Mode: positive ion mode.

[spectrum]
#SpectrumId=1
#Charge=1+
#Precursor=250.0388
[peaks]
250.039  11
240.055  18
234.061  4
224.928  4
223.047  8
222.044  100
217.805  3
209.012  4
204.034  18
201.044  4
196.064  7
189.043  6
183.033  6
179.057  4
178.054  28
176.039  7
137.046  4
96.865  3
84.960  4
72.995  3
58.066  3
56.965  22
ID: Probably not a sample metabolite as such: calcium adduct ion, CaC10H12NO4+. Observed at 31 s.

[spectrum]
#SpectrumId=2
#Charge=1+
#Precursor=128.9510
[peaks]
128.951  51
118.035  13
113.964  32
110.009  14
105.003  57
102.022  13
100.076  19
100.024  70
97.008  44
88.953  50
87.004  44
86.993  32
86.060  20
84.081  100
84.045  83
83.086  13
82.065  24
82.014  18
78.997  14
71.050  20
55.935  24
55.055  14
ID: No annotation. Observed at 26 s.

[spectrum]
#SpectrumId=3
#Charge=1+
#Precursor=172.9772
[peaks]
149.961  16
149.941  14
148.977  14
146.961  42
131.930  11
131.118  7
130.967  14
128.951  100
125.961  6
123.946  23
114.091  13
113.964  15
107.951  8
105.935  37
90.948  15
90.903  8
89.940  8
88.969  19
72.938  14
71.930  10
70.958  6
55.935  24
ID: Reads as inorganic or metal-containing ion. Observed at 27 s.

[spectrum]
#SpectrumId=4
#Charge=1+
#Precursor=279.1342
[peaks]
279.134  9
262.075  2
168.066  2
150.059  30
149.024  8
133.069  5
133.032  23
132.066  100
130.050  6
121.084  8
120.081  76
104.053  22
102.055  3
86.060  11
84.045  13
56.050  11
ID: Likely NC(Cc1ccccc1)C(=O)N1CC(O)CC1C(=O)O or a close isomer (C14H18N2O4, [M+H]+). Class: Carboxylic acids and derivatives. Observed at 30 s.
Annotated peaks: m/z 279.134 C14H19N2O4+ precursor | m/z 149.024 C8H5O3+ | m/z 132.066 C5H10NO3+ | m/z 130.050 C5H8NO3+ | m/z 120.081 C8H10N+ | m/z 86.060 C4H8NO+ | m/z 84.045 C4H6NO+ | m/z 56.050 C3H6N+
Candidates for C14H18N2O4 [M+H]+, with the chance of each: NC(Cc1ccccc1)C(=O)N1CC(O)CC1C(=O)O (74%) | something else (26%)

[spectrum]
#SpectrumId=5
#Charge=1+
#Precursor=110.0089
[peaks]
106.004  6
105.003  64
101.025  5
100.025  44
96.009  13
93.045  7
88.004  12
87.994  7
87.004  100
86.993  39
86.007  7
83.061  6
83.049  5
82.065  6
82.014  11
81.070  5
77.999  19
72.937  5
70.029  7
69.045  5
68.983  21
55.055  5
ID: Probably not a sample metabolite as such: magnesium adduct ion, MgC3H4NO2+. Observed at 27 s.

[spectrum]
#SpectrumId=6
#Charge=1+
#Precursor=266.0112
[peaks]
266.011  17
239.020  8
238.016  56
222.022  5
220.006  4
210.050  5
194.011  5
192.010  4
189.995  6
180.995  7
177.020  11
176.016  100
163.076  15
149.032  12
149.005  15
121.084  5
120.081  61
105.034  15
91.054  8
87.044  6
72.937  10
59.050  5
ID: Probably not a sample metabolite as such: iron adduct ion, FeC10H12NO4+. Observed at 30 s.

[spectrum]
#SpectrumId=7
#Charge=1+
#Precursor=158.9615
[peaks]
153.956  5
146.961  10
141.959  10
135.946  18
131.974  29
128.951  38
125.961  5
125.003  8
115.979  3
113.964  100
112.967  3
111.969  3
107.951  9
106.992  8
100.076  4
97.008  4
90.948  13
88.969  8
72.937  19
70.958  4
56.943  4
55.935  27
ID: Reads as inorganic or metal-containing ion. Observed at 31 s.

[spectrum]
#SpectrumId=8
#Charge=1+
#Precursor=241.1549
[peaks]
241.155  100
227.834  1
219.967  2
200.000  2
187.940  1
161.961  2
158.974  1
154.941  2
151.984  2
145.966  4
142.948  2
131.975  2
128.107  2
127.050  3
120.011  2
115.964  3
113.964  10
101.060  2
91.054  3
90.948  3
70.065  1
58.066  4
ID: Tentative composition C12H21N2O3+. This scan alone may not settle the call. Observed at 25 s.

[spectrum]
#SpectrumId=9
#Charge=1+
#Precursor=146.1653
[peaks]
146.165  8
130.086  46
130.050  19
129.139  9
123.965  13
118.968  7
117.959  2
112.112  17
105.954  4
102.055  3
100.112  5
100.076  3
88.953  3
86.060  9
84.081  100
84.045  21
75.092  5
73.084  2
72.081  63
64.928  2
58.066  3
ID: Composition C7H20N3+; not identified further. Much of the strong signal is not assigned to this ion. Observed at 28 s.

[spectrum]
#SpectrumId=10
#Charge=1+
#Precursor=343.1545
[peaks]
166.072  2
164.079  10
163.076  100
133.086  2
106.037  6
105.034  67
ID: Tentatively Di(propylene glycol) dibenzoate, CC(COCC(C)OC(=O)c1ccccc1)OC(=O)c1ccccc1 (C20H22O5, [M+H]+). Class: Benzene and substituted derivatives. Observed at 27 s.
Annotated peaks: m/z 163.076 C10H11O2+ | m/z 105.034 C7H5O+
Candidates for C20H22O5 [M+H]+, with the chance of each: Di(propylene glycol) dibenzoate, CC(COCC(C)OC(=O)c1ccccc1)OC(=O)c1ccccc1 (61%) | 2-(2-benzoyloxypropoxy)propyl benzoate, CC(COC(=O)c1ccccc1)OCC(C)OC(=O)c1ccccc1 (11%) | 3-(3-benzoyloxypropoxy)propyl benzoate, O=C(OCCCOCCCOC(=O)c1ccccc1)c1ccccc1 (10%) | 2-(1-benzoyloxypropan-2-yloxy)propyl benzoate, CC(COC(=O)c1ccccc1)OC(C)COC(=O)c1ccccc1 (9%) | something else (9%)

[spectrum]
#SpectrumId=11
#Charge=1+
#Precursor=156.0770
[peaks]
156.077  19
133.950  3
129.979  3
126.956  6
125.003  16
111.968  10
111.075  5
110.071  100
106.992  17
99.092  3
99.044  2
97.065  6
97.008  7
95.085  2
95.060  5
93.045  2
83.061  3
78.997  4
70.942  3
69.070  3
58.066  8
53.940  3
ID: Tentatively histidine, NC(Cc1c[nH]cn1)C(=O)O (C6H9N3O2, [M+H]+). Observed at 28 s.
Annotated peaks: m/z 156.077 C6H10N3O2+ precursor | m/z 110.071 C5H8N3+ | m/z 95.060 C5H7N2+ | m/z 58.066 C3H8N+
Candidates for C6H9N3O2 [M+H]+, with the chance of each: histidine, NC(Cc1c[nH]cn1)C(=O)O (56%) | something else (44%)

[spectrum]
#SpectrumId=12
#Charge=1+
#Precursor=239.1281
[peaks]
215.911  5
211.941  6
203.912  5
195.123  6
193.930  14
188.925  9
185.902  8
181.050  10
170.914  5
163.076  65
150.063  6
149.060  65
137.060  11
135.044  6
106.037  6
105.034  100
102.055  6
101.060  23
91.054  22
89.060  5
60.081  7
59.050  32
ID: Tentative composition C13H19O4+. Observed at 28 s.
Annotated peaks: m/z 181.050 C9H9O4+ | m/z 163.076 C10H11O2+ | m/z 149.060 C9H9O2+ | m/z 137.060 C8H9O2+ | m/z 135.044 C8H7O2+ | m/z 105.034 C7H5O+ | m/z 101.060 C5H9O2+ | m/z 91.054 C7H7+ | m/z 89.060 C4H9O2+ | m/z 59.050 C3H7O+

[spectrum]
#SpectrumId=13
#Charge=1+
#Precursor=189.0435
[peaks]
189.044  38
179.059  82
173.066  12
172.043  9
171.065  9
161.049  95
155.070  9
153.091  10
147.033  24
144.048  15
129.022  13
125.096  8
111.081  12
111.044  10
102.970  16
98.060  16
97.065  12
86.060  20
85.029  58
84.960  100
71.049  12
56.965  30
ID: Probably not a sample metabolite as such: calcium adduct ion, CaC6H13O4+. Observed at 30 s.

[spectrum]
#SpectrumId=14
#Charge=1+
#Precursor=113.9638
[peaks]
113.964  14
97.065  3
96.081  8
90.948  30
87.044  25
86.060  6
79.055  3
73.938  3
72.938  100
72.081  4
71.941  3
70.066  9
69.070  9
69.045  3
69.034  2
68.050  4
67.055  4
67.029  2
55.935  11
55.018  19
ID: Probably not a sample metabolite as such: iron adduct ion, FeC2H4NO+. Observed at 25 s.

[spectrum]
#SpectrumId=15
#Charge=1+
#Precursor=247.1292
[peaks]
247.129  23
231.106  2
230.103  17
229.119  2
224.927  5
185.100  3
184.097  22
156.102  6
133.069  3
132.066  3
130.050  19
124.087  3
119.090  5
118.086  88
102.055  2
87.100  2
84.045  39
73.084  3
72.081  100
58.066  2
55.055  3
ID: [M+H]+ of C10H18N2O5, probably gamma-glutamylvaline, CC(C)C(NC(=O)CCC(N)C(=O)O)C(=O)O. Observed at 28 s.
Annotated peaks: m/z 247.129 C10H19N2O5+ precursor | m/z 230.103 C10H16NO5+ | m/z 184.097 C9H14NO3+ | m/z 156.102 C8H14NO2+ | m/z 130.050 C5H8NO3+ (piece *C(=O)CCC(N)C(=O)O) | m/z 118.086 C5H12NO2+ (piece *NC(C(=O)O)C(C)C) | m/z 84.045 C4H6NO+ | m/z 72.081 C4H10N+ valine immonium
Candidates for C10H18N2O5 [M+H]+, with the chance of each: gamma-glutamylvaline, CC(C)C(NC(=O)CCC(N)C(=O)O)C(=O)O (70%) | 2-amino-5-[[(1S)-1-carboxybutyl]amino]-5-oxopentanoic acid, CCCC(NC(=O)CCC(N)C(=O)O)C(=O)O (4%) | something else (26%)

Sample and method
Organism: Mus musculus
MS platform: Q Exactive
Preparation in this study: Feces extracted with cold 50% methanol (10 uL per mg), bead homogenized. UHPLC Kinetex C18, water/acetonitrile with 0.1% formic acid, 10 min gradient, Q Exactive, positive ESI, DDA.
Method: C18 positive mode DDA Q Exactive
Material: serum
Title: Maternal Infant Mouse Antibiotics
Repository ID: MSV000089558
